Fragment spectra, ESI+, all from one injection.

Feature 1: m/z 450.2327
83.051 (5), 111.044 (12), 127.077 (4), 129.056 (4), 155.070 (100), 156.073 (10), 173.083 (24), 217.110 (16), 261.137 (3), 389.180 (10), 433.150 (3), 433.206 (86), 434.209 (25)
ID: Likely 1,4,7,14,17,20-hexaoxacyclohexacosane-8,13,21,26-tetrone, O=C1CCCCC(=O)OCCOCCOC(=O)CCCCC(=O)OCCOCCO1 (C20H32O10, [M+NH4]+). Likely class: Carboxylic acids and derivatives. RT 106 s.
Ranked candidates for C20H32O10 [M+NH4]+: 1,4,7,14,17,20-hexaoxacyclohexacosane-8,13,21,26-tetrone, O=C1CCCCC(=O)OCCOCCOC(=O)CCCCC(=O)OCCOCCO1 0.74 | other 0.26
Peak formulas, by exact mass: 83.051 C5H7O+ | 111.044 C6H7O2+ | 129.056 C6H9O3+ | 173.083 C8H13O4+ | 389.180 C18H29O9+ (loss of C2H7NO) | 433.206 C20H33O10+ (loss of NH3)

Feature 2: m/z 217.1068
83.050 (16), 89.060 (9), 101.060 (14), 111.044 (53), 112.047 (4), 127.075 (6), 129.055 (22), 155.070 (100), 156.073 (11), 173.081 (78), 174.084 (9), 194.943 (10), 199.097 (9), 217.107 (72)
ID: [M+H]+ of C10H16O5; best candidate, uncertain: Lactone G (AA-DEG), O=C1CCCCC(=O)OCCOCCO1. RT 108 s.
Ranked candidates for C10H16O5 [M+H]+: Lactone G (AA-DEG), O=C1CCCCC(=O)OCCOCCO1 0.63 | other 0.37
Peak formulas, by exact mass: 83.050 C5H7O+ (loss of C5H10O4) | 89.060 C4H9O2+ (loss of C6H8O3) | 101.060 C5H9O2+ (loss of C5H8O3) | 111.044 C6H7O2+ (loss of C4H10O3) | 127.075 C7H11O2+ (loss of C3H6O3) | 129.055 C6H9O3+ (loss of C4H8O2) | 173.081 C8H13O4+ (loss of C2H4O) | 199.097 C10H15O4+ (loss of H2O) | 217.107 C10H17O5+ precursor

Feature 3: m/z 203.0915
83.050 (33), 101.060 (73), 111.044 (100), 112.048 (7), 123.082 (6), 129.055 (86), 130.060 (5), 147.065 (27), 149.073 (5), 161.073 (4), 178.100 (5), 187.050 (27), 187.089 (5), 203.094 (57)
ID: Ion formula C9H15O5+; adduct and structure open. This scan alone may not settle the call. RT 106 s.
Ranked candidates: 6-(2,3-dihydroxypropoxy)-6-oxohexanoic acid, O=C(O)CCCCC(=O)OCC(O)CO as [M+H-H2O]+ 0.07 | 6-(oxiran-2-ylmethoxy)-6-oxohexanoic acid, O=C(O)CCCCC(=O)OCC1CO1 as [M+H]+ 0.03 | O=C1CCCCC(=O)OCC(O)CO1 as [M+H]+ (in silico) 0.03 | other 0.87
Peak formulas, by exact mass: 83.050 C5H7O+ (loss of C4H8O4) | 101.060 C5H9O2+ (loss of C4H6O3) | 111.044 C6H7O2+ (loss of C3H8O3) | 123.082 C8H11O+ (loss of CH4O4) | 129.055 C6H9O3+ (loss of C3H6O2) | 147.065 C6H11O4+ (loss of C3H4O) | 203.094 C9H15O5+ precursor

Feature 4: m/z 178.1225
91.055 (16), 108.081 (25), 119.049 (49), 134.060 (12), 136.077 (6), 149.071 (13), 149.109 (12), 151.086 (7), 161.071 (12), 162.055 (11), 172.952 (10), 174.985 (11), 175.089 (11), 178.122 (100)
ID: Likely formula C11H15NO ([M+H]+, ion C11H16NO+). RT 108 s.
Peak formulas, by exact mass: 91.055 C7H7+ (loss of C4H9NO) | 108.081 C7H10N+ (loss of C4H6O) | 119.049 C8H7O+ (loss of C3H9N) | 134.060 C8H8NO+ (loss of C3H8) | 136.077 C8H10NO+ (loss of C3H6) | 178.122 C11H16NO+ precursor

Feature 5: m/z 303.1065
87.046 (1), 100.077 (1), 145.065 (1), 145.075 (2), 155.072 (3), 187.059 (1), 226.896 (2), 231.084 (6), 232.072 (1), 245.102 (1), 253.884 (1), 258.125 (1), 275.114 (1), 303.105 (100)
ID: Tentative composition C12H16N4NaO4+. This scan alone may not settle the call. RT 109 s.
Peak formulas, by exact mass: 87.046 C4H7O2+ | 100.077 C5H10NO+ | 145.065 C10H9O+ (loss of C2H7N4NaO3) | 187.059 C7H8N4NaO+ (loss of C5H8O3) | 231.084 C9H12N4NaO2+ (loss of C3H4O2) | 275.114 C11H16N4NaO3+ (loss of CO) | 303.105 C12H16N4NaO4+ precursor

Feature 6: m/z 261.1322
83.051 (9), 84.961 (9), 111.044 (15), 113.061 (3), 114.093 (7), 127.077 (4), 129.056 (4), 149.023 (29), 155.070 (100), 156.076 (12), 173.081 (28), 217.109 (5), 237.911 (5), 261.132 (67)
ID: Reads as magnesium adduct ion (MgC12H19N3O2+). RT 108 s.

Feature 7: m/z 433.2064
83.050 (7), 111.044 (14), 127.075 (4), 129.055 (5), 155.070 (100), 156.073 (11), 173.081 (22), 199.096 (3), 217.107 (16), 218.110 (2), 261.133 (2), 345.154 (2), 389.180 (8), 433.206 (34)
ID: [M+H]+ of C20H32O10; best candidate, uncertain: 1,4,7,14,17,20-hexaoxacyclohexacosane-8,13,21,26-tetrone, O=C1CCCCC(=O)OCCOCCOC(=O)CCCCC(=O)OCCOCCO1. Likely class: Carboxylic acids and derivatives. RT 108 s.
Ranked candidates for C20H32O10 [M+H]+: 1,4,7,14,17,20-hexaoxacyclohexacosane-8,13,21,26-tetrone, O=C1CCCCC(=O)OCCOCCOC(=O)CCCCC(=O)OCCOCCO1 0.67 | other 0.33
Peak formulas, by exact mass: 83.050 C5H7O+ | 111.044 C6H7O2+ | 127.075 C7H11O2+ | 129.055 C6H9O3+ | 173.081 C8H13O4+ | 217.107 C10H17O5+ | 389.180 C18H29O9+ (loss of C2H4O) | 433.206 C20H33O10+ precursor

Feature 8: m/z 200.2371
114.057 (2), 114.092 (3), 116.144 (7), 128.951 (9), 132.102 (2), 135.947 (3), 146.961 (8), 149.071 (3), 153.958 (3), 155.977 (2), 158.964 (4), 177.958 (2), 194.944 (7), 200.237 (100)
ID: Ion formula C13H30N+; adduct and structure open. This scan alone may not settle the call. RT 107 s.

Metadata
Organism or sample type: Homo sapiens
Mass spectrometer: Q Exactive
Preparation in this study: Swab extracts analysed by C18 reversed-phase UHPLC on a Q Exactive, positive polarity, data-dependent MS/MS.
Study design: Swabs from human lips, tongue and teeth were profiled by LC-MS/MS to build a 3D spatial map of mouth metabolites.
Material: mouth swab
Method: C18 RP-UHPLC, Q Exactive, positive mode
Study: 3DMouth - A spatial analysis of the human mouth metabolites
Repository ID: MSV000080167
